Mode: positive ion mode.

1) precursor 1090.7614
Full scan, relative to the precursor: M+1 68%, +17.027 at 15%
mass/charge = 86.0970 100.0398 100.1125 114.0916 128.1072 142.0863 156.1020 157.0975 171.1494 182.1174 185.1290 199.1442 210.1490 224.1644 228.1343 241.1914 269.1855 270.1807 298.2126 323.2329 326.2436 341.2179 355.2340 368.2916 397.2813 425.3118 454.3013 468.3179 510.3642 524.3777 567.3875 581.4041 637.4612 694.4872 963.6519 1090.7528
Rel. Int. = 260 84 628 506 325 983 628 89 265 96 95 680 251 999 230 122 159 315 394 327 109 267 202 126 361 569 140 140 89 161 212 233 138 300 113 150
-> Ion C55H100N11O11+, likely [M+H]+ of C55H99N11O11; structure open. (p = 0.78). It comes off at 1045 s.
Annotated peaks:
- m/z 86.0970 C5H12N+
- m/z 100.0398 C4H6NO2+
- m/z 100.1125 C6H14N+
- m/z 114.0916 C6H12NO+
- m/z 128.1072 C7H14NO+
- m/z 142.0863 C7H12NO2+
- m/z 156.1020 C8H14NO2+
- m/z 157.0975 C7H13N2O2+
- m/z 171.1494 C9H19N2O+
- m/z 182.1174 C10H16NO2+
- m/z 185.1290 C9H17N2O2+
- m/z 199.1442 C10H19N2O2+
- m/z 210.1490 C12H20NO2+
- m/z 228.1343 C10H18N3O3+
- m/z 241.1914 C13H25N2O2+
- m/z 368.2916 C20H38N3O3+
- m/z 1090.7528 C55H100N11O11+ (precursor)
Candidates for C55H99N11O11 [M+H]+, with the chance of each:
- 17% CCC1NC(=O)CN(C)C(=O)C(C(C)C)N(C)C(=O)C(CC(C)C)N(C)C(=O)C(CC(C)C)N(C)C(=O)C(C)NC(=O)C(C)NC(=O)C(CC(C)C)N(C)C(=O)C(C(C)C)NC(=O)C(CC(C)C)N(C)C(=O)CN(C)C1=O
- 83% not listed

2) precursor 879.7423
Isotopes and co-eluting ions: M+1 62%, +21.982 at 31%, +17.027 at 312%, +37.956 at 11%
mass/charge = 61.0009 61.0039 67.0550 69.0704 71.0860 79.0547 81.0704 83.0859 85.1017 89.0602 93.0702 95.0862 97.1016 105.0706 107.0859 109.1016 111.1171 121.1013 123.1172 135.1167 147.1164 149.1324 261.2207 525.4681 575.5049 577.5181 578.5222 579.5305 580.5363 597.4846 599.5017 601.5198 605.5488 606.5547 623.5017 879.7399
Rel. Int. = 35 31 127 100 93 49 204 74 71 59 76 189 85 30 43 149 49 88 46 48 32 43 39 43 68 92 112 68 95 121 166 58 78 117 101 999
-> Ion C55H100NaO6+, likely [M+Na]+ of C55H100O6; structure open. Class: Glycerolipids. A better scan would help confirm this. (p = 0.88). It comes off at 1022 s.
Annotated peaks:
- m/z 67.0550 C5H7+
- m/z 69.0704 C5H9+
- m/z 71.0860 C5H11+
- m/z 79.0547 C6H7+
- m/z 81.0704 C6H9+
- m/z 83.0859 C6H11+
- m/z 85.1017 C6H13+
- m/z 93.0702 C7H9+
- m/z 95.0862 C7H11+
- m/z 97.1016 C7H13+
- m/z 105.0706 C8H9+
- m/z 107.0859 C8H11+
- m/z 109.1016 C8H13+
- m/z 111.1171 C8H15+
- m/z 121.1013 C9H13+
- m/z 123.1172 C9H15+
- m/z 135.1167 C10H15+
- m/z 147.1164 C11H15+
- m/z 149.1324 C11H17+
- m/z 261.2207 C16H30NaO+
- m/z 577.5181 C35H70NaO4+
- m/z 599.5017 C37H68NaO4+
- m/z 605.5488 C37H74NaO4+
- m/z 623.5017 C39H68NaO4+
- m/z 879.7399 C55H100NaO6+ (precursor)

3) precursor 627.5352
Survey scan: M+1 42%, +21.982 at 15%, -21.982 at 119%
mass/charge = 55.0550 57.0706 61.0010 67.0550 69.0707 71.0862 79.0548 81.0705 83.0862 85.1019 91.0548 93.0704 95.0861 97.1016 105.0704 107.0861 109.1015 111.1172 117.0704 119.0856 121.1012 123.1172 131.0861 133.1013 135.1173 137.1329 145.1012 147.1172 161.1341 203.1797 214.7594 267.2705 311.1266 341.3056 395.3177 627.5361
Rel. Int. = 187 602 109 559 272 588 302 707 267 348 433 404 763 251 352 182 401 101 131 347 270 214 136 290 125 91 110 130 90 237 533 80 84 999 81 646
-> Tentative composition C41H71O4+. (p = 0.51). It comes off at 1038 s.
Annotated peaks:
- m/z 55.0550 C4H7+
- m/z 57.0706 C4H9+
- m/z 67.0550 C5H7+
- m/z 69.0707 C5H9+
- m/z 71.0862 C5H11+
- m/z 79.0548 C6H7+
- m/z 81.0705 C6H9+
- m/z 83.0862 C6H11+
- m/z 85.1019 C6H13+
- m/z 91.0548 C7H7+
- m/z 93.0704 C7H9+
- m/z 95.0861 C7H11+
- m/z 97.1016 C7H13+
- m/z 105.0704 C8H9+
- m/z 107.0861 C8H11+
- m/z 109.1015 C8H13+
- m/z 111.1172 C8H15+
- m/z 117.0704 C9H9+
- m/z 119.0856 C9H11+
- m/z 121.1012 C9H13+
- m/z 123.1172 C9H15+
- m/z 131.0861 C10H11+
- m/z 133.1013 C10H13+
- m/z 135.1173 C10H15+
- m/z 137.1329 C10H17+
- m/z 145.1012 C11H13+
- m/z 147.1172 C11H15+
- m/z 161.1341 C12H17+
- m/z 203.1797 C15H23+
- m/z 267.2705 C18H35O+
- m/z 341.3056 C21H41O3+
- m/z 395.3177 C24H43O4+
- m/z 627.5361 C41H71O4+ (precursor)

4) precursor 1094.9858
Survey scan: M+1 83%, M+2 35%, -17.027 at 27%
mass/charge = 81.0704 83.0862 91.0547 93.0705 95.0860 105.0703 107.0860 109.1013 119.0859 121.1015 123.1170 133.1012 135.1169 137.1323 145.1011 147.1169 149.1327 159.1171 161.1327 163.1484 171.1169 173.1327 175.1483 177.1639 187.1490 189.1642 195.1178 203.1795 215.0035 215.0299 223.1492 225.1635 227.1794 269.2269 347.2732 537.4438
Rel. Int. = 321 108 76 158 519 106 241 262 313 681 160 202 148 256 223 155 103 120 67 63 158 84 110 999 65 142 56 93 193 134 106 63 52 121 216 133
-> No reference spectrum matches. No formula scored well. Low-mass fragments fit 173.1327 C13H17+, 171.1169 C13H15+, 163.1484 C12H19+, 161.1327 C12H17+, 159.1171 C12H15+, 149.1327 C11H17+, 147.1169 C11H15+, 145.1011 C11H13+, 137.1323 C10H17+, 135.1169 C10H15+, 133.1012 C10H13+, 123.1170 C9H15+, 121.1015 C9H13+, 119.0859 C9H11+, 109.1013 C8H13+, 107.0860 C8H11+, 105.0703 C8H9+, 95.0860 C7H11+, 93.0705 C7H9+, 91.0547 C7H7+, 83.0862 C6H11+, 81.0704 C6H9+. It comes off at 1045 s.

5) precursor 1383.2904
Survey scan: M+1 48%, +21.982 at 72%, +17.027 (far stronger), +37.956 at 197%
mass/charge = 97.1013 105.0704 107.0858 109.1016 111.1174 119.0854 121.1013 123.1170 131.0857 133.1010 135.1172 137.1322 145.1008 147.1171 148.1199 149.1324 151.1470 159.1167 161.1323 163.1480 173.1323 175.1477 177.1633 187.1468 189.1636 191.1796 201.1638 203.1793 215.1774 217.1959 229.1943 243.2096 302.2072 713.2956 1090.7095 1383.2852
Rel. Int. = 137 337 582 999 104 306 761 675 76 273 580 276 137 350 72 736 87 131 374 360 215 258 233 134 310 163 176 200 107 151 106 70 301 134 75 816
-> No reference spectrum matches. No formula scored well. Low-mass fragments fit 173.1323 C13H17+, 163.1480 C12H19+, 161.1323 C12H17+, 159.1167 C12H15+, 149.1324 C11H17+, 147.1171 C11H15+, 135.1172 C10H15+, 133.1010 C10H13+, 131.0857 C10H11+, 123.1170 C9H15+, 121.1013 C9H13+, 119.0854 C9H11+, 111.1174 C8H15+, 109.1016 C8H13+, 107.0858 C8H11+, 105.0704 C8H9+, 97.1013 C7H13+. It comes off at 1049 s.

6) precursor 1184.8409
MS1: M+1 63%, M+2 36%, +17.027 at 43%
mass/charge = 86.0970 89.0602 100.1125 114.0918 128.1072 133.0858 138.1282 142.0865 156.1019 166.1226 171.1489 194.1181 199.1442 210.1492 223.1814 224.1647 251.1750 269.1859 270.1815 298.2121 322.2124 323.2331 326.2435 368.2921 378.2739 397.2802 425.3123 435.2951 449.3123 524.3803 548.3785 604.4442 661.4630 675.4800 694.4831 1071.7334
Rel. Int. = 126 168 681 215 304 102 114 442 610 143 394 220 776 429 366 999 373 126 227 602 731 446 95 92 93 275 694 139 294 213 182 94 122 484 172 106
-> Tentatively CC=CCC(C)C=C1C(=O)NC(CC)C(=O)N(C)CC(=O)N(C)C(CC(C)C)C(=O)NC(C(C)C)C(=O)N(C)C(CC(C)C)C(=O)NC(C)C(=O)NC(C)C(=O)N(C)C(CC(C)C)C(=O)N(C)C(CC(C)C)C(=O)N(C)C(C(C)C)C(=O)N1C or a related isomer (C62H109N11O11, [M+H]+). (p = 0.52). It comes off at 1051 s.
Annotated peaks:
- m/z 86.0970 C5H12N+
- m/z 100.1125 C6H14N+
- m/z 114.0918 C6H12NO+
- m/z 128.1072 C7H14NO+
- m/z 138.1282 C9H16N+
- m/z 142.0865 C7H12NO2+
- m/z 156.1019 C8H14NO2+
- m/z 166.1226 C10H16NO+
- m/z 194.1181 C11H16NO2+
- m/z 199.1442 C10H19N2O2+
- m/z 210.1492 C12H20NO2+
- m/z 223.1814 C13H23N2O+
- m/z 224.1647 C13H22NO2+
- m/z 251.1750 C12H21N5O+•
- m/z 270.1815 C13H24N3O3+
- m/z 323.2331 C18H31N2O3+
- m/z 368.2921 C20H38N3O3+
Candidates, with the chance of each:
- 21% CC=CCC(C)C=C1C(=O)NC(CC)C(=O)N(C)CC(=O)N(C)C(CC(C)C)C(=O)NC(C(C)C)C(=O)N(C)C(CC(C)C)C(=O)NC(C)C(=O)NC(C)C(=O)N(C)C(CC(C)C)C(=O)N(C)C(CC(C)C)C(=O)N(C)C(C(C)C)C(=O)N1C as [M+H]+
- 5% CC=CCC(C)C1CC(C)C2C(=O)N(C)C1C(=O)NC(CC)C(=O)N(C)CC(=O)N(C)C(CC(C)C)C(=O)NC(C(C)C)C(=O)N(C)C(CC(C)C)C(=O)NC(C)C(=O)NC(C)C(=O)N(C)C(CC(C)C)C(=O)N(C)C(CC(C)C)C(=O)N2C as [M+H]+
- 3% Isocyclosporin A, CC=CCC(C)C1OC(=O)C(C(C)C)N(C)C(=O)C(CC(C)C)N(C)C(=O)C(CC(C)C)N(C)C(=O)C(C)NC(=O)C(C)NC(=O)C(CC(C)C)N(C)C(=O)C(C(C)C)NC(=O)C(CC(C)C)N(C)C(=O)CN(C)C(=O)C(CC)NC(=O)C1NC as [M+H-H2O]+
- 71% not listed

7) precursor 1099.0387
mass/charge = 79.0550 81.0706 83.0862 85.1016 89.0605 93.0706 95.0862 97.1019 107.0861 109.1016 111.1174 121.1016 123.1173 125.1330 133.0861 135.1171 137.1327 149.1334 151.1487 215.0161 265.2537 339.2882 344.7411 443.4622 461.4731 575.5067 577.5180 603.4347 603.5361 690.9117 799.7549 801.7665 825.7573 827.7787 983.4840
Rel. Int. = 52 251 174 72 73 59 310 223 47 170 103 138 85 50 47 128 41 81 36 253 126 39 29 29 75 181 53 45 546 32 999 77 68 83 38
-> Tentative composition C71H136NO6+. It comes off at 1022 s.
Annotated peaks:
- m/z 79.0550 C6H7+
- m/z 81.0706 C6H9+
- m/z 83.0862 C6H11+
- m/z 85.1016 C6H13+
- m/z 93.0706 C7H9+
- m/z 95.0862 C7H11+
- m/z 97.1019 C7H13+
- m/z 107.0861 C8H11+
- m/z 109.1016 C8H13+
- m/z 111.1174 C8H15+
- m/z 121.1016 C9H13+
- m/z 123.1173 C9H15+
- m/z 125.1330 C9H17+
- m/z 135.1171 C10H15+
- m/z 137.1327 C10H17+
- m/z 149.1334 C11H17+
- m/z 265.2537 C18H33O+
- m/z 461.4731 C32H61O+
- m/z 799.7549 C53H99O4+

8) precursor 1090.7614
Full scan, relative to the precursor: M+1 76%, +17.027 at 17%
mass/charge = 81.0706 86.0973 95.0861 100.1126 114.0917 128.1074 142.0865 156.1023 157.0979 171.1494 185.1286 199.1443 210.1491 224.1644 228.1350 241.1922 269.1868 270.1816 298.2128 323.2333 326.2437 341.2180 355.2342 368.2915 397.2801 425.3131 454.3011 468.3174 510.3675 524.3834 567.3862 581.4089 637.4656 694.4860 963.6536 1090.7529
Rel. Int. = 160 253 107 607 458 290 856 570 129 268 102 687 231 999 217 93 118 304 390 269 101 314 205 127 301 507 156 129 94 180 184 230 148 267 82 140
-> Ion C55H100N11O11+, likely [M+H]+ of C55H99N11O11; structure open. (p = 0.78). It comes off at 1022 s.
Annotated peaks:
- m/z 81.0706 C6H9+
- m/z 86.0973 C5H12N+
- m/z 95.0861 C7H11+
- m/z 100.1126 C6H14N+
- m/z 114.0917 C6H12NO+
- m/z 128.1074 C7H14NO+
- m/z 142.0865 C7H12NO2+
- m/z 156.1023 C8H14NO2+
- m/z 157.0979 C7H13N2O2+
- m/z 171.1494 C9H19N2O+
- m/z 185.1286 C9H17N2O2+
- m/z 199.1443 C10H19N2O2+
- m/z 210.1491 C12H20NO2+
- m/z 224.1644 C13H22NO2+
- m/z 228.1350 C10H18N3O3+
- m/z 241.1922 C13H25N2O2+
- m/z 269.1868 C14H25N2O3+
- m/z 270.1816 C13H24N3O3+
- m/z 298.2128 C15H28N3O3+
- m/z 323.2333 C18H31N2O3+
- m/z 368.2915 C20H38N3O3+
- m/z 1090.7529 C55H100N11O11+ (precursor)
Candidates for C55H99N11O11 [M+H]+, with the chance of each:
- 17% CCC1NC(=O)CN(C)C(=O)C(C(C)C)N(C)C(=O)C(CC(C)C)N(C)C(=O)C(CC(C)C)N(C)C(=O)C(C)NC(=O)C(C)NC(=O)C(CC(C)C)N(C)C(=O)C(C(C)C)NC(=O)C(CC(C)C)N(C)C(=O)CN(C)C1=O
- 83% not listed

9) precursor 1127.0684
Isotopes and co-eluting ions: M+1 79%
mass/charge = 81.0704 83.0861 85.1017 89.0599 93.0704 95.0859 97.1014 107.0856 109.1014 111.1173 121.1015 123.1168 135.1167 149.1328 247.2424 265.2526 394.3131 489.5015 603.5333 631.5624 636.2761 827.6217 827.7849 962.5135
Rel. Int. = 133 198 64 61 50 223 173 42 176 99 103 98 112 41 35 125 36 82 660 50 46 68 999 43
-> Tentative composition C73H140NO6+. It comes off at 1051 s.
Annotated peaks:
- m/z 81.0704 C6H9+
- m/z 83.0861 C6H11+
- m/z 85.1017 C6H13+
- m/z 93.0704 C7H9+
- m/z 95.0859 C7H11+
- m/z 97.1014 C7H13+
- m/z 107.0856 C8H11+
- m/z 109.1014 C8H13+
- m/z 111.1173 C8H15+
- m/z 121.1015 C9H13+
- m/z 123.1168 C9H15+
- m/z 135.1167 C10H15+
- m/z 149.1328 C11H17+
- m/z 265.2526 C18H33O+
- m/z 827.7849 C55H103O4+

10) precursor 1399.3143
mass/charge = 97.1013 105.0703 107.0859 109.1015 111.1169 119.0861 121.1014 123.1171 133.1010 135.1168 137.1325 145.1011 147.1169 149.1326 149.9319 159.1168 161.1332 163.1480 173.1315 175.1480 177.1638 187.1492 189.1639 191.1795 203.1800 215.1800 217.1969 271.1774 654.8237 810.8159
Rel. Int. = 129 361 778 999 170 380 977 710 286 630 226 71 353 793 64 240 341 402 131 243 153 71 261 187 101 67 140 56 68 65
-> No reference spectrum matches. No formula scored well. Low-mass fragments fit 163.1480 C12H19+, 161.1332 C12H17+, 159.1168 C12H15+, 149.1326 C11H17+, 147.1169 C11H15+, 145.1011 C11H13+, 137.1325 C10H17+, 135.1168 C10H15+, 133.1010 C10H13+, 123.1171 C9H15+, 121.1014 C9H13+, 119.0861 C9H11+, 111.1169 C8H15+, 109.1015 C8H13+, 107.0859 C8H11+, 105.0703 C8H9+, 97.1013 C7H13+. It comes off at 1045 s.

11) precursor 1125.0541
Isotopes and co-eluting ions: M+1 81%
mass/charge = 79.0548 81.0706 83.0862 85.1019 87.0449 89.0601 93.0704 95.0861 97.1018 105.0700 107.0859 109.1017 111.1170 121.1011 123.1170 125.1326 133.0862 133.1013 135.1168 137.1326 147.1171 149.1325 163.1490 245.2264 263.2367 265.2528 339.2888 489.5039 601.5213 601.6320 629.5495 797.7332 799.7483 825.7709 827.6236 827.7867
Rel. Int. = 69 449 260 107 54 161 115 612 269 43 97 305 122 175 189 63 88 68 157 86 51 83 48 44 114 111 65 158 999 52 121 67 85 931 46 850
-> Tentative composition C73H138NO6+. (p = 0.80). It comes off at 1022 s.
Annotated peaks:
- m/z 79.0548 C6H7+
- m/z 81.0706 C6H9+
- m/z 83.0862 C6H11+
- m/z 85.1019 C6H13+
- m/z 87.0449 C4H7O2+
- m/z 93.0704 C7H9+
- m/z 95.0861 C7H11+
- m/z 97.1018 C7H13+
- m/z 105.0700 C8H9+
- m/z 107.0859 C8H11+
- m/z 109.1017 C8H13+
- m/z 111.1170 C8H15+
- m/z 121.1011 C9H13+
- m/z 123.1170 C9H15+
- m/z 125.1326 C9H17+
- m/z 133.1013 C10H13+
- m/z 135.1168 C10H15+
- m/z 137.1326 C10H17+
- m/z 147.1171 C11H15+
- m/z 149.1325 C11H17+
- m/z 163.1490 C12H19+
- m/z 245.2264 C18H29+
- m/z 263.2367 C18H31O+
- m/z 265.2528 C18H33O+
- m/z 489.5039 C34H65O+
- m/z 825.7709 C55H101O4+
- m/z 827.7867 C55H103O4+

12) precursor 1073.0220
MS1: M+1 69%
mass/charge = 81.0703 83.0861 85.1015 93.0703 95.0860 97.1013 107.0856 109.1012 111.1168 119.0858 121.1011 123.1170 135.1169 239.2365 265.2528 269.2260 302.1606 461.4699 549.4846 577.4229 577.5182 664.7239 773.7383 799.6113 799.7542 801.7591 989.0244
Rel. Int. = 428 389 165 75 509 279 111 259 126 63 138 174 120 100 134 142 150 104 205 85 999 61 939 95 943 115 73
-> Composition C69H134NO6+; not identified further. Class: Glycerolipids. (p = 0.99). It comes off at 1026 s.
Annotated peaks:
- m/z 81.0703 C6H9+
- m/z 83.0861 C6H11+
- m/z 85.1015 C6H13+
- m/z 93.0703 C7H9+
- m/z 95.0860 C7H11+
- m/z 97.1013 C7H13+
- m/z 107.0856 C8H11+
- m/z 109.1012 C8H13+
- m/z 111.1168 C8H15+
- m/z 119.0858 C9H11+
- m/z 121.1011 C9H13+
- m/z 123.1170 C9H15+
- m/z 135.1169 C10H15+
- m/z 265.2528 C18H33O+
- m/z 302.1606 C14H24NO6+
- m/z 773.7383 C51H97O4+
- m/z 799.7542 C53H99O4+

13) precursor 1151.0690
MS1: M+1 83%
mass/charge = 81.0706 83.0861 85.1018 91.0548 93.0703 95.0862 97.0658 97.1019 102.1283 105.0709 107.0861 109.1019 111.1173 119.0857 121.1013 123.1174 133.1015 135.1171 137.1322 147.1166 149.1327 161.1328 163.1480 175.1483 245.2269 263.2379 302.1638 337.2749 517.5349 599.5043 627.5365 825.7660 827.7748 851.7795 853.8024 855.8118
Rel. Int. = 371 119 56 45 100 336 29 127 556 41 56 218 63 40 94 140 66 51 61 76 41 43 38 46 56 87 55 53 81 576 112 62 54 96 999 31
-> Tentative composition C75H140NO6+. (p = 0.68). It comes off at 1028 s.
Annotated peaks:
- m/z 81.0706 C6H9+
- m/z 83.0861 C6H11+
- m/z 85.1018 C6H13+
- m/z 91.0548 C7H7+
- m/z 93.0703 C7H9+
- m/z 95.0862 C7H11+
- m/z 97.1019 C7H13+
- m/z 105.0709 C8H9+
- m/z 107.0861 C8H11+
- m/z 109.1019 C8H13+
- m/z 111.1173 C8H15+
- m/z 121.1013 C9H13+
- m/z 123.1174 C9H15+
- m/z 133.1015 C10H13+
- m/z 135.1171 C10H15+
- m/z 137.1322 C10H17+
- m/z 147.1166 C11H15+
- m/z 149.1327 C11H17+
- m/z 161.1328 C12H17+
- m/z 175.1483 C13H19+
- m/z 245.2269 C18H29+
- m/z 263.2379 C18H31O+
- m/z 337.2749 C21H37O3+
- m/z 517.5349 C36H69O+
- m/z 853.8024 C57H105O4+

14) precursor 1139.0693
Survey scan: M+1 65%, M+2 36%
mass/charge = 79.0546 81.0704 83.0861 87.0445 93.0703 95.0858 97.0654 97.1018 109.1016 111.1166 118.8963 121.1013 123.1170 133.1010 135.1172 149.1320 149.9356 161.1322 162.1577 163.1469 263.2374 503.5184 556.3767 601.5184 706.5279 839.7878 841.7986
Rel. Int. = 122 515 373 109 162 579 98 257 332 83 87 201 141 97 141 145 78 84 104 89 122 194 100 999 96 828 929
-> Tentative composition C74H140NO6+. (p = 0.57). It comes off at 1040 s.
Annotated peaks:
- m/z 79.0546 C6H7+
- m/z 81.0704 C6H9+
- m/z 83.0861 C6H11+
- m/z 87.0445 C4H7O2+
- m/z 93.0703 C7H9+
- m/z 95.0858 C7H11+
- m/z 97.0654 C6H9O+
- m/z 97.1018 C7H13+
- m/z 109.1016 C8H13+
- m/z 111.1166 C8H15+
- m/z 121.1013 C9H13+
- m/z 123.1170 C9H15+
- m/z 133.1010 C10H13+
- m/z 135.1172 C10H15+
- m/z 149.1320 C11H17+
- m/z 161.1322 C12H17+
- m/z 263.2374 C18H31O+
- m/z 503.5184 C35H67O+
- m/z 839.7878 C56H103O4+

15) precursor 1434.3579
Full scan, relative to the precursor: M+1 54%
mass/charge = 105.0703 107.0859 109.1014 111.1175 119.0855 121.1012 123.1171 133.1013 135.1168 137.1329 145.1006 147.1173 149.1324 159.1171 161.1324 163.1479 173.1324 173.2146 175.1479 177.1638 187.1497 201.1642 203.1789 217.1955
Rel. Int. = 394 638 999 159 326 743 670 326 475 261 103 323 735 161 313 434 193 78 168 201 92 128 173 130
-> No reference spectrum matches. No formula scored well. Low-mass fragments fit 173.1324 C13H17+, 161.1324 C12H17+, 159.1171 C12H15+, 149.1324 C11H17+, 147.1173 C11H15+, 137.1329 C10H17+, 135.1168 C10H15+, 133.1013 C10H13+, 123.1171 C9H15+, 121.1012 C9H13+, 119.0855 C9H11+, 111.1175 C8H15+, 109.1014 C8H13+, 107.0859 C8H11+, 105.0703 C8H9+. It comes off at 1035 s.

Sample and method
Source: Mus musculus
Acquired on: Thermo Q Exactive HF-X Orbitrap
Study design: Mice carrying the p53 K316P mutation, which shifts p53 toward the cytoplasm, show higher liver lipid levels. Liver lipidomics compared four wild type and four K316P mutant mice to probe the mechanism.
Method: reversed phase C18 lipidomics, positive/negative switching
Material: liver
Strain: C57BL/6J
Extract: water/methanol/MTBE liquid-liquid partition
Genotype: wild type
Study: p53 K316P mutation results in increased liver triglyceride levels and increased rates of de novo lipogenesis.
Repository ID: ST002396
